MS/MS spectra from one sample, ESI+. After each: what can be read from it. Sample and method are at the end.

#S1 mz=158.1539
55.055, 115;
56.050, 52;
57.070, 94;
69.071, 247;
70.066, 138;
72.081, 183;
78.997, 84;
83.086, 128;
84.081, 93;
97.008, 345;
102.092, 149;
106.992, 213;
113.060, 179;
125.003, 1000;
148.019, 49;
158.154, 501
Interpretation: Ion C9H20NO+, likely [M+H]+ of C9H19NO; structure open. Retention time: 5.4 min.

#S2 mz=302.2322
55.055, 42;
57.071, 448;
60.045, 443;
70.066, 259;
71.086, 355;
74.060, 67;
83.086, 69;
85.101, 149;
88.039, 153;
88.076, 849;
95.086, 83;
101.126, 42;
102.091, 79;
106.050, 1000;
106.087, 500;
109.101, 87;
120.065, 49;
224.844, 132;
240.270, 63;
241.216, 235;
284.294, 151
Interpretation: Tentatively Ser-C13:0, CCCCCCCCCCCCC(=O)NC(CO)C(=O)O or a related isomer (C16H31NO4, [M+H]+). This structure is predicted, not taken from a compound database. Class: Carboxylic acids and derivatives. (p = 0.75). Retention time: 5.4 min.
Candidates for C16H31NO4 [M+H]+, with the chance of each: Ser-C13:0, CCCCCCCCCCCCC(=O)NC(CO)C(=O)O (in silico): 0.75; something else: 0.25
Annotated peaks: 55.055 = C4H7+; 57.071 = C4H9+; 60.045 = C2H6NO+; 70.066 = C4H8N+; 71.086 = C5H11+; 74.060 = C3H8NO+; 83.086 = C6H11+; 85.101 = C6H13+; 88.039 = C3H6NO2+; 88.076 = C4H10NO+; 95.086 = C7H11+; 102.091 = C5H12NO+; 106.050 = C3H8NO3+; 106.087 = C4H12NO2+; 109.101 = C8H13+; 120.065 = C4H10NO3+; 241.216 = C15H29O2+ (loss of CH3NO2)

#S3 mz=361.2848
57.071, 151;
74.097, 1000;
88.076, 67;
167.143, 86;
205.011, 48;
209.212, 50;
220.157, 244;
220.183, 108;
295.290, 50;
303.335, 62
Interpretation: Candidate ion formulas, none certain: C22H37N2O2+, score 0.57. If right, neutral C22H36N2O2, [M+H]+. Under C22H37N2O2+: fragment formulas: 167.143 C11H19O+, 88.076 C4H10NO+, 74.097 C4H12N+, 57.071 C4H9+. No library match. Retention time: 5.4 min.

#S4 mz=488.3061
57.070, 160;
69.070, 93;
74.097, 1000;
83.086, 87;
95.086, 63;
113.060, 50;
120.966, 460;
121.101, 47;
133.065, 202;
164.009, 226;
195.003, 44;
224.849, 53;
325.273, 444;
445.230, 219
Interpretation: By mass alone: 95.086 C7H11+, 83.086 C6H11+, 74.097 C4H12N+, 69.070 C5H9+. No confident formula. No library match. Retention time: 5.5 min.

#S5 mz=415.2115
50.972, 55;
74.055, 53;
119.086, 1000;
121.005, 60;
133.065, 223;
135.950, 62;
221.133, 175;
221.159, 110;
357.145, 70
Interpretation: Tentative composition C24H31O6+. (p = 0.88). Retention time: 5.5 min.
Candidates, with the chance of each: Schizandrin, COc1cc2c(c(OC)c1OC)-c1c(cc(OC)c(OC)c1OC)CC(C)(O)C(C)C2 as [M+H-H2O]+: 0.30; Dimethyldibenzylidene sorbitol, Cc1ccc(C2OC3COC(c4ccc(C)c(C)c4)OC3C(C(O)CO)O2)cc1C as [M+H]+: 0.12; CCc1ccc(C2OC3COC(c4ccc(CC)cc4)OC3C(C(O)CO)O2)cc1 as [M+H]+: 0.08; something else: 0.50
Annotated peaks: 119.086 = C9H11+; 133.065 = C9H9O+; 221.133 = C17H17+

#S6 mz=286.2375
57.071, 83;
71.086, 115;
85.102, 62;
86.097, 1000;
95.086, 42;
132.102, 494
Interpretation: Tentatively 2-(decanoylamino)hexanoic acid, CCCCCCCCCC(=O)NC(CCCC)C(=O)O or a related isomer (C16H31NO3, [M+H]+). Class: Carboxylic acids and derivatives. (p = 0.51). Retention time: 5.5 min.
Candidates for C16H31NO3 [M+H]+, with the chance of each: Leu-C10:0, CCCCCCCCCC(=O)NC(CC(C)C)C(=O)O: 0.30; 2-(decanoylamino)hexanoic acid, CCCCCCCCCC(=O)NC(CCCC)C(=O)O: 0.04; 2-(decanoylamino)-3-methylpentanoic acid, CCCCCCCCCC(=O)NC(C(=O)O)C(C)CC (in silico): 0.03; something else: 0.63
Annotated peaks: 57.071 = C4H9+; 71.086 = C5H11+; 85.102 = C6H13+; 86.097 = C5H12N+; 95.086 = C7H11+; 132.102 = C6H14NO2+

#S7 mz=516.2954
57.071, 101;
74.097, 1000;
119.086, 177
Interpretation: Candidate ion formulas, none certain: C29H42NO7+, score 0.63. Under C29H42NO7+: fragment formulas: 119.086 C9H11+, 74.097 C4H12N+, 57.071 C4H9+. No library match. Retention time: 5.5 min.

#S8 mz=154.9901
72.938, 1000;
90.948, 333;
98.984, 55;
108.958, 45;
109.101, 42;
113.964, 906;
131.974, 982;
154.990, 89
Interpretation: Likely inorganic or metal-containing ion. (p = 0.80). Retention time: 5.6 min.

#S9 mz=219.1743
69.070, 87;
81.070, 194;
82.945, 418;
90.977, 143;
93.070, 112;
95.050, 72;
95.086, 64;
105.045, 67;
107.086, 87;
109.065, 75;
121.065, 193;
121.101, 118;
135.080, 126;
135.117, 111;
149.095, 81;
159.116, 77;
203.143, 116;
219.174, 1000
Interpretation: The ion is C15H23O+. (p = 1.00). Retention time: 5.6 min.
Candidates for C15H24O2 [M+H-H2O]+, with the chance of each: 2,6-di-tert-butyl-4-methoxyphenol, COc1cc(C(C)(C)C)c(O)c(C(C)(C)C)c1: 0.30; 3,5-Di-tert-butyl-4-hydroxybenzyl alcohol, CC(C)(C)c1cc(CO)cc(C(C)(C)C)c1O: 0.06; something else: 0.64
Annotated peaks: 69.070 = C5H9+; 81.070 = C6H9+; 93.070 = C7H9+; 95.050 = C6H7O+; 95.086 = C7H11+; 107.086 = C8H11+; 109.065 = C7H9O+; 121.065 = C8H9O+ (loss of C7H14); 121.101 = C9H13+ (loss of C6H10O); 135.080 = C9H11O+ (loss of C6H12); 135.117 = C10H15+ (loss of C5H8O); 149.095 = C10H13O+ (loss of C5H10); 159.116 = C12H15+ (loss of C3H8O); 203.143 = C14H19O+ (loss of CH4); 219.174 = C15H23O+ precursor

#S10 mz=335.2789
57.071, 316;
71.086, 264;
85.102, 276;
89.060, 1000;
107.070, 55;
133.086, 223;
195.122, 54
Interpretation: Tentatively 2-[2-[2-(2-decoxyethoxy)ethoxy]ethoxy]ethanol, CCCCCCCCCCOCCOCCOCCOCCO or a related isomer (C18H38O5, [M+H]+). Class: Organooxygen compounds. (p = 0.70). Retention time: 5.7 min.
Candidates for C18H38O5 [M+H]+, with the chance of each: 2-[2-[2-(2-decoxyethoxy)ethoxy]ethoxy]ethanol, CCCCCCCCCCOCCOCCOCCOCCO: 0.70; something else: 0.30
Annotated peaks: 57.071 = C4H9+; 71.086 = C5H11+; 85.102 = C6H13+; 107.070 = C4H11O3+; 195.122 = C8H19O5+

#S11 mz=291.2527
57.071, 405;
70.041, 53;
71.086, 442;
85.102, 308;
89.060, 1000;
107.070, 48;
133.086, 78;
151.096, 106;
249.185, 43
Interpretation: Tentatively 2-[2-(2-decoxyethoxy)ethoxy]ethanol, CCCCCCCCCCOCCOCCOCCO or a related isomer (C16H34O4, [M+H]+). (p = 0.54). Retention time: 5.7 min.
Candidates for C16H34O4 [M+H]+, with the chance of each: 2-[2-(2-decoxyethoxy)ethoxy]ethanol, CCCCCCCCCCOCCOCCOCCO: 0.54; 2-[2-(2-decan-2-yloxyethoxy)ethoxy]ethanol, CCCCCCCCC(C)OCCOCCOCCO: 0.04; something else: 0.42
Annotated peaks: 57.071 = C4H9+; 71.086 = C5H11+; 85.102 = C6H13+; 107.070 = C4H11O3+; 151.096 = C6H15O4+

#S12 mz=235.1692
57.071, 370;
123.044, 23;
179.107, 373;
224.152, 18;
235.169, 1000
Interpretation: Likely 3,5-Ditert-butyl-4-hydroxybenzaldehyde, CC(C)(C)c1cc(C=O)cc(C(C)(C)C)c1O (C15H22O2, [M+H]+). (p = 0.88). Retention time: 5.7 min.
Candidates for C15H22O2 [M+H]+, with the chance of each: 3,5-Ditert-butyl-4-hydroxybenzaldehyde, CC(C)(C)c1cc(C=O)cc(C(C)(C)C)c1O: 0.88; 3,5-Di-tert-butylsalicylaldehyde, CC(C)(C)c1cc(C=O)c(O)c(C(C)(C)C)c1: 0.06; something else: 0.06
Annotated peaks: 57.071 = C4H9+ (*C(C)(C)C); 123.044 = C7H7O2+; 179.107 = C11H15O2+ (*c1cc(C=O)cc(C(C)(C)C)c1O); 235.169 = C15H23O2+ precursor

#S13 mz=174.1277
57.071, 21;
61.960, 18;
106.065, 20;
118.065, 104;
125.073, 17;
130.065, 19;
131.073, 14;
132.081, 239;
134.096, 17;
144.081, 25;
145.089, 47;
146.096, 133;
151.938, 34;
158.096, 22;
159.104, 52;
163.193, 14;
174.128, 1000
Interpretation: Likely 2,2,4-Trimethyl-1,2-dihydroquinoline, CC1=CC(C)(C)Nc2ccccc21 (C12H15N, [M+H]+). Class: Quinolines and derivatives. (p = 0.85). Retention time: 5.7 min.
Candidates for C12H15N [M+H]+, with the chance of each: 2,2,4-Trimethyl-1,2-dihydroquinoline, CC1=CC(C)(C)Nc2ccccc21: 0.85; something else: 0.15
Annotated peaks: 57.071 = C4H9+; 106.065 = C7H8N+ (loss of C5H8); 118.065 = C8H8N+ (loss of C4H8); 130.065 = C9H8N+ (loss of C3H8); 132.081 = C9H10N+ (loss of C3H6); 134.096 = C9H12N+ (loss of C3H4); 144.081 = C10H10N+ (loss of C2H6); 145.089 = C10H11N+•; 146.096 = C10H12N+ (loss of C2H4); 158.096 = C11H12N+ (loss of CH4); 159.104 = C11H13N+•; 174.128 = C12H16N+ precursor

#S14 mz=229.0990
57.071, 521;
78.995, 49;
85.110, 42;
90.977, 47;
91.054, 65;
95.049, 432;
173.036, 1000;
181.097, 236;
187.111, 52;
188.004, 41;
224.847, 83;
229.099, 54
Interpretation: Ion C11H18O3P+, likely [M+H]+ of C11H17O3P; structure open. Class: Benzene and substituted derivatives. (p = 0.82). Retention time: 5.7 min.
Candidates for C11H17O3P [M+H]+, with the chance of each: (4-tert-butylphenoxy)-methylphosphinic acid, CC(C)(C)c1ccc(OP(C)(=O)O)cc1: 0.10; [butoxy(methyl)phosphoryl]oxybenzene, CCCCOP(C)(=O)Oc1ccccc1: 0.05; something else: 0.85
Annotated peaks: 57.071 = C4H9+; 91.054 = C7H7+; 173.036 = C7H10O3P+ (loss of C4H8); 229.099 = C11H18O3P+ precursor

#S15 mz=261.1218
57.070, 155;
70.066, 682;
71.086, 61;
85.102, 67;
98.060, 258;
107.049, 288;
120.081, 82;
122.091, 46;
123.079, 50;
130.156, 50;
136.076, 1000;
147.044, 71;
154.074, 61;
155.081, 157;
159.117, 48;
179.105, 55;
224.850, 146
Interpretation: By mass alone: 136.076 C8H10NO+, 120.081 C8H10N+, 107.049 C7H7O+, 98.060 C5H8NO+, 85.102 C6H13+, 71.086 C5H11+, 57.070 C4H9+. Often a marker: 136.076 (tyrosine immonium); isomers are possible. No confident formula. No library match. Retention time: 5.7 min.

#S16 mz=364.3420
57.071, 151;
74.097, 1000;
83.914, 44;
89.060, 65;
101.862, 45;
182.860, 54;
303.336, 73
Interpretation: By mass alone: 89.060 C4H9O2+, 74.097 C4H12N+. No confident formula. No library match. Retention time: 5.7 min.

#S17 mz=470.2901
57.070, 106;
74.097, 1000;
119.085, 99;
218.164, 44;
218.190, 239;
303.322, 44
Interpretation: By mass alone: 119.085 C9H11+, 74.097 C4H12N+, 57.070 C4H9+. No confident formula. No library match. Retention time: 5.7 min.

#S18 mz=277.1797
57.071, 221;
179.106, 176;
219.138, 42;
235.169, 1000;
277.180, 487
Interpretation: Tentatively (2,6-ditert-butyl-4-formylphenyl) acetate, CC(=O)Oc1c(C(C)(C)C)cc(C=O)cc1C(C)(C)C or a related isomer (C17H24O3, [M+H]+). (p = 0.51). Retention time: 5.7 min.
Candidates for C17H24O3 [M+H]+, with the chance of each: (2,6-ditert-butyl-4-formylphenyl) acetate, CC(=O)Oc1c(C(C)(C)C)cc(C=O)cc1C(C)(C)C: 0.31; (2,4-ditert-butyl-6-formylphenyl) acetate, CC(=O)Oc1c(C=O)cc(C(C)(C)C)cc1C(C)(C)C: 0.05; (3,6-ditert-butyl-2-formylphenyl) acetate, CC(=O)Oc1c(C(C)(C)C)ccc(C(C)(C)C)c1C=O: 0.03; CC(=O)OC=C1C=C(C(C)(C)C)C(=O)C(C(C)(C)C)=C1: 0.03; something else: 0.58
Annotated peaks: 57.071 = C4H9+; 179.106 = C11H15O2+ (loss of C6H10O); 219.138 = C14H19O2+ (loss of C3H6O); 235.169 = C15H23O2+ (loss of C2H2O); 277.180 = C17H25O3+ precursor

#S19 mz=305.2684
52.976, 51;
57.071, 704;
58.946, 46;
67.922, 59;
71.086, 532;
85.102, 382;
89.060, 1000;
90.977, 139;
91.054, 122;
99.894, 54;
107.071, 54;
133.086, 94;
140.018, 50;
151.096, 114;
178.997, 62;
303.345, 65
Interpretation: Tentatively 2-[2-(2-undecoxyethoxy)ethoxy]ethanol, CCCCCCCCCCCOCCOCCOCCO or a related isomer (C17H36O4, [M+H]+). Class: Organooxygen compounds. (p = 0.69). Retention time: 5.7 min.
Candidates for C17H36O4 [M+H]+, with the chance of each: 2-[2-(2-undecoxyethoxy)ethoxy]ethanol, CCCCCCCCCCCOCCOCCOCCO: 0.69; 2-[2-[2-(2-methyldecoxy)ethoxy]ethoxy]ethanol, CCCCCCCCC(C)COCCOCCOCCO: 0.04; something else: 0.27
Annotated peaks: 57.071 = C4H9+; 71.086 = C5H11+; 85.102 = C6H13+; 91.054 = C7H7+; 107.071 = C4H11O3+; 151.096 = C6H15O4+

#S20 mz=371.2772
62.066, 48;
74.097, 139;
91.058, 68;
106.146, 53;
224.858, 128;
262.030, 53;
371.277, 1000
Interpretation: Likely siloxane background ion. A better scan would help confirm this. (p = 0.93). Retention time: 5.7 min.

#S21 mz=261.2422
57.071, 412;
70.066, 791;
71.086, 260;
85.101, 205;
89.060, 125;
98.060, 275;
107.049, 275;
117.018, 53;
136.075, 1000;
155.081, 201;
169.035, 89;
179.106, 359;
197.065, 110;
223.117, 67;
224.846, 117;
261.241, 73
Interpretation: By mass alone: 89.060 C4H9O2+, 85.101 C6H13+, 71.086 C5H11+. No confident formula. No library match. Retention time: 5.8 min.

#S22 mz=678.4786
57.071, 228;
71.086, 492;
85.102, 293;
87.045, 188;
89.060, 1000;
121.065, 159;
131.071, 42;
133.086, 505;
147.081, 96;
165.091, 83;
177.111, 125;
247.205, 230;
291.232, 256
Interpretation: Tentatively CC(C)CCCCCCc1ccc(OCCOCCOCCOCCOCCOCCOCCOCCOCCOCCO)cc1 or a related isomer (C35H64O11, [M+NH4]+). Class: Phenol ethers. (p = 0.52). Retention time: 5.8 min.
Candidates for C35H64O11 [M+NH4]+, with the chance of each: CCCCCCCCCc1ccc(OCCOCCOCCOCCOCCOCCOCCOCCOCCOCCO)cc1: 0.29; CCCCCCC(C)(C)c1ccc(OCCOCCOCCOCCOCCOCCOCCOCCOCCOCCO)cc1: 0.14; CC(C)C(C)CC(C)(C)c1ccc(OCCOCCOCCOCCOCCOCCOCCOCCOCCOCCO)cc1: 0.06; CC(C)CCCCCCc1ccc(OCCOCCOCCOCCOCCOCCOCCOCCOCCOCCO)cc1: 0.03; something else: 0.48
Annotated peaks: 57.071 = C4H9+; 71.086 = C5H11+; 85.102 = C6H13+; 87.045 = C4H7O2+; 89.060 = C4H9O2+; 121.065 = C8H9O+; 131.071 = C6H11O3+; 133.086 = C6H13O3+; 147.081 = C10H11O+; 165.091 = C10H13O2+; 177.111 = C8H17O4+; 247.205 = C17H27O+; 291.232 = C19H31O2+

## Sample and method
Species: Bacillus subtilis
Acquired on: Q Exactive HF
Preparation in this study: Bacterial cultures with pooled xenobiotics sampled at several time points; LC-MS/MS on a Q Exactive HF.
Time: time point 4
Method: Q Exactive HF
Study: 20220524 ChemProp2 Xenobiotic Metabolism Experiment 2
